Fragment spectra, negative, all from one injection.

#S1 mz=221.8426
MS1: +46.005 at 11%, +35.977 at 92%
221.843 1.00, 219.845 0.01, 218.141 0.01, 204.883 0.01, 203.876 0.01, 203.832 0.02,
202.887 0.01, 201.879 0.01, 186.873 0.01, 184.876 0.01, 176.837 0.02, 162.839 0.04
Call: Reads as inorganic or metal-containing ion. RT 0.2 min.

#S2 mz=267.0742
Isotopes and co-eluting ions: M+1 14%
267.074 0.40 [C10H11N4O5- precursor], 208.851 0.02, 135.030 1.00 [C4H7O5- loss of C6H4N4]
Call: Ion C10H11N4O5-, likely [M-H]- of C10H12N4O5; structure open. This scan alone may not settle the call. RT 1.1 min.
Chance of each structure for C10H12N4O5 [M-H]-: 0.29 Inosine, O=c1nc[nH]c2c1ncn2C1OC(CO)C(O)C1O; 0.08 Allopurinol riboside, OCC1OC(n2ncc3c(O)ncnc32)C(O)C1O; 0.63 other

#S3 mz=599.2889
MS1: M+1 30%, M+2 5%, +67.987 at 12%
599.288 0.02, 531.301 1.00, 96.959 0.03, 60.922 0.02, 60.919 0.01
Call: Tentatively 5b-Cyprinol sulfate, CC(CCCC(CO)COS(=O)(=O)O)C1CCC2C3C(O)CC4CC(O)CCC4(C)C3CC(O)C12C or a related isomer (C27H48O8S, [M-H+HCOONa]-). This ion alone may not settle the call. RT 1.2 min.

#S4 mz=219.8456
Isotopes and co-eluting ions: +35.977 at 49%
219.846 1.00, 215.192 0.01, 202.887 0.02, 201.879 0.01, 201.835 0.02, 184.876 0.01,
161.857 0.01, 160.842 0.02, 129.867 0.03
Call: Reads as inorganic or metal-containing ion. RT 0.6 min.

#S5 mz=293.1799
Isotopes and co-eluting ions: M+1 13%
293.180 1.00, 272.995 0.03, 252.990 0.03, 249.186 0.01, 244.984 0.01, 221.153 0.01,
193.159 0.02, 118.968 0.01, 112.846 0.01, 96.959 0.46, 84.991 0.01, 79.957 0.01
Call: Ion C14H29O4S-, likely [M-H]- of C14H30O4S; structure open. RT 1.6 min.

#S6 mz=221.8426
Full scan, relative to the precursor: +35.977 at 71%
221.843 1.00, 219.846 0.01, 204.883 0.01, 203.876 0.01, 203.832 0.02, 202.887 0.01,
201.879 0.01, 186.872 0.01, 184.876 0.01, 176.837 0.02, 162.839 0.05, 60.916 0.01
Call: Reads as inorganic or metal-containing ion. RT 0.8 min.

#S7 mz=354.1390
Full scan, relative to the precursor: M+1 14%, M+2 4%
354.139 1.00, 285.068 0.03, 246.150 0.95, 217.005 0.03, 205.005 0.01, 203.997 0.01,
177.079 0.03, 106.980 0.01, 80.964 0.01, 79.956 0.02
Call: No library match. Tentative formulas, best first: C17H24NO5S- 0.16; C19H21N3O2P- 0.08. RT 1.2 min.

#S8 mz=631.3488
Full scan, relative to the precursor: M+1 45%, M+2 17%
631.348 1.00 [C31H47N6O8- precursor], 371.232 0.12 [C17H31N4O5-], 347.175 0.27 [C17H23N4O4-], 256.203 0.10 [C13H26N3O2-], 217.926 0.35, 217.098 0.25 [C10H11N5O-•],
202.085 0.06, 199.181 0.10, 130.087 0.33, 129.067 0.15 [C5H9N2O2-], 124.984 0.06, 112.985 0.21,
89.023 0.11, 87.055 0.15, 87.008 0.09, 68.995 0.09, 57.033 0.07
Call: Tentative composition C31H47N6O8-. RT 1.3 min.

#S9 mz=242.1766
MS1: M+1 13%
242.176 1.00 [C13H24NO3- precursor], 225.150 0.50 [C13H21O3- loss of NH3], 224.165 0.06, 219.023 0.01, 198.186 0.02, 181.159 0.27,
168.042 0.02, 130.061 0.01, 89.024 0.01, 88.040 0.01, 78.958 0.02
Call: Tentative composition C13H24NO3-. The call may need more than this one scan. RT 1.2 min.

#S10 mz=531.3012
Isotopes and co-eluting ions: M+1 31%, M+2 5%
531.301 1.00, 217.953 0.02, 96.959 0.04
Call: Tentative composition C27H47O8S-. This scan alone may not settle the call. RT 1.3 min.

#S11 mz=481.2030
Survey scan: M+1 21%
481.203 1.00 [C31H29O5- precursor], 460.999 0.03, 440.994 0.02, 253.217 0.01, 227.108 0.16 [C15H15O2-], 211.076 0.21 [C14H11O2-],
194.074 0.01, 133.065 0.07, 130.039 0.01, 93.033 0.02
Call: [M-H]- of C31H30O5; best candidate, uncertain: bis[4-[2-(4-hydroxyphenyl)propan-2-yl]phenyl] carbonate, CC(C)(c1ccc(O)cc1)c1ccc(OC(=O)Oc2ccc(C(C)(C)c3ccc(O)cc3)cc2)cc1. RT 1.9 min.
Chance of each structure for C31H30O5 [M-H]-: 0.64 bis[4-[2-(4-hydroxyphenyl)propan-2-yl]phenyl] carbonate, CC(C)(c1ccc(O)cc1)c1ccc(OC(=O)Oc2ccc(C(C)(C)c3ccc(O)cc3)cc2)cc1; 0.36 other

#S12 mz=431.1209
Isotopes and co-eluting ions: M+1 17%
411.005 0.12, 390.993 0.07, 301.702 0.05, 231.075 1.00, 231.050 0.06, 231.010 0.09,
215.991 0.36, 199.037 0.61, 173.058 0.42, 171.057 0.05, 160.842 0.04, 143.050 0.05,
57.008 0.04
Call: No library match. Tentative formulas, best first: C19H19N4O8- 0.56. If right, neutral C19H20N4O8, [M-H]-. Under C19H19N4O8-: fragment formulas: 231.075 C7H11N4O5-, 199.037 C7H7N2O5-, 173.058 C6H9N2O4-, 171.057 C10H7N2O-. RT 0.1 min.

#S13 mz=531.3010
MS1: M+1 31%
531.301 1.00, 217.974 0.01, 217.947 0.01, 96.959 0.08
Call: Tentative composition C27H47O8S-. RT 1.1 min.

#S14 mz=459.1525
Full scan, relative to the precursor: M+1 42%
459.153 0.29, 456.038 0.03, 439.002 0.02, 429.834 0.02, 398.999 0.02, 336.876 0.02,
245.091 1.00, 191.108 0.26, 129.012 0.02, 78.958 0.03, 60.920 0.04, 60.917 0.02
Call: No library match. Tentative formulas, best first: C21H23N4O8- 0.40. RT 1.7 min.

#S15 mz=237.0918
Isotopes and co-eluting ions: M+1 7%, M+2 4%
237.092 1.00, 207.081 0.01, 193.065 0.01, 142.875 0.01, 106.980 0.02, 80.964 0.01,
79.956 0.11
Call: The ion is C8H17N2O4S-. This scan alone may not settle the call. RT 1.1 min.

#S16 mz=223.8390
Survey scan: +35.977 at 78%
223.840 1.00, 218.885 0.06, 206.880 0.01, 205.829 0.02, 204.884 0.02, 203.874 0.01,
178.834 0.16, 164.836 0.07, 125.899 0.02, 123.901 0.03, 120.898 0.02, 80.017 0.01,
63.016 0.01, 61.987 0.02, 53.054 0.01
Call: Reads as inorganic or metal-containing ion. RT 0.7 min.

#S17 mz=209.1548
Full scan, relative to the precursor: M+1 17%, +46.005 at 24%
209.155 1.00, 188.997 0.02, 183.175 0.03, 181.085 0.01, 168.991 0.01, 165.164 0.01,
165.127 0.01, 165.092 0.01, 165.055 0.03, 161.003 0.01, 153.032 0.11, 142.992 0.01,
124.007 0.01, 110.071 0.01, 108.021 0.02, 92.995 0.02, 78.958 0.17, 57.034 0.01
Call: Tentative composition C13H21O2-. This ion alone may not settle the call. RT 1.4 min.

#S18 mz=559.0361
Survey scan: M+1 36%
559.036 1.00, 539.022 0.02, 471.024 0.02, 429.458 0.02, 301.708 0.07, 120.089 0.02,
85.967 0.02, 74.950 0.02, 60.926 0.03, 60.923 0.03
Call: Reads as inorganic or metal-containing ion. RT 0.7 min.

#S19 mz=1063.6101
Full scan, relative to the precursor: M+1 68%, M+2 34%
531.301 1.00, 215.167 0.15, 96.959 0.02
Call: Tentative composition C54H95O16S2-. This ion alone may not settle the call. Some main peaks are unassigned, so the spectrum may be mixed. RT 1.1 min.

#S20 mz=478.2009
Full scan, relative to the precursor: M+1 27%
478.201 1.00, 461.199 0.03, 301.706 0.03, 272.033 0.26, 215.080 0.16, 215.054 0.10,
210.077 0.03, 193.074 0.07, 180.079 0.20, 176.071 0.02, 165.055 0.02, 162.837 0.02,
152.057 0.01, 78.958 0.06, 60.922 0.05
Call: Tentative composition C24H33NO7P-. RT 1.9 min.

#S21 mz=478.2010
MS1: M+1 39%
478.201 1.00 [C24H33NO7P- precursor], 473.657 0.03, 272.034 0.71 [C10H11NO6P-], 216.937 0.02, 193.074 0.07, 180.079 0.16 [C6H15NO3P-],
163.951 0.03, 78.958 0.06
Call: Tentative composition C24H33NO7P-. RT 1.5 min.

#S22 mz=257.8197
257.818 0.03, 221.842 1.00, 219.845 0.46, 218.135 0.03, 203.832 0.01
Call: Reads as inorganic or metal-containing ion. RT 0.2 min.

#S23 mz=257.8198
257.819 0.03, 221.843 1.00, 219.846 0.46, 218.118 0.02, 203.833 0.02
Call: Reads as inorganic or metal-containing ion. RT 0.8 min.

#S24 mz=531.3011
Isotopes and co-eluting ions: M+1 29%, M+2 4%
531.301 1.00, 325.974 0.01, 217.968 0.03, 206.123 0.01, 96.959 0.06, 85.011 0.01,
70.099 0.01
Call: Tentative composition C27H47O8S-. RT 1.5 min.

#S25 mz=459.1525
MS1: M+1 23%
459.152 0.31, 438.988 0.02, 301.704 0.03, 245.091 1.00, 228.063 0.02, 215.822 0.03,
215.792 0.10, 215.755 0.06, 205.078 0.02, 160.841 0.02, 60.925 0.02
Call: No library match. Tentative formulas, best first: C21H23N4O8- 0.44. RT 1.0 min.

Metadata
Organism or sample type: Danio rerio
MS platform: Thermo Q Exactive HF-X Orbitrap
Preparation in this study: Whole zebrafish (4 weeks) homogenized in MTBE/methanol/water; upper phase dried, reconstituted in IPA. Reversed-phase C18 UPLC, Q Exactive, positive/negative switching, data-dependent MS/MS; LipidSearch.
Study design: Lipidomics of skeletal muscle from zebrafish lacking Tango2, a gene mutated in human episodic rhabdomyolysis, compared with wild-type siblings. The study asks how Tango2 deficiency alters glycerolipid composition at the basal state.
Time: 4 weeks
Genotype: tango2 mutant
Material: muscle
Method: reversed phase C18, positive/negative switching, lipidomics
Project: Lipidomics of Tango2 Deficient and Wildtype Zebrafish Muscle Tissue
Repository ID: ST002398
